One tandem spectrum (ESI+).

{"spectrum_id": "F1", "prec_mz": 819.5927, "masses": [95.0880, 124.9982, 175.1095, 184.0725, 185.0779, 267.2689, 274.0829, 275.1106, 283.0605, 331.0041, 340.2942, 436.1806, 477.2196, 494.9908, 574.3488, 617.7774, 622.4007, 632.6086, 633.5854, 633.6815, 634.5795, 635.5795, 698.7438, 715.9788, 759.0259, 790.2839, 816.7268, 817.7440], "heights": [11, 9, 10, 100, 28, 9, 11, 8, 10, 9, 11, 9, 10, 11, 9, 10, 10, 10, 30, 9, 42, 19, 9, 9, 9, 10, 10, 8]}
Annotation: Tentatively the lipid PS 38:1 (C44H84NO10P, [M+H]+). The selected precursor is its M+1 isotope peak. It comes off at 443 s.

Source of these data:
Source: Mus musculus
Acquired on: maXis
Study design: Metabolomes of organs from germ-free and specific pathogen free female mice were profiled to see how the microbiota shapes the chemistry of many body sites. Tissues were extracted with ethanol-water or methanol-water, with blanks and pooled mixes included.
Sample: method: extraction ethanol-water (9:1); C18 positive ESI; extract: ethanol-water (9:1); genotype: specific pathogen free; sex: female; health: healthy
Title: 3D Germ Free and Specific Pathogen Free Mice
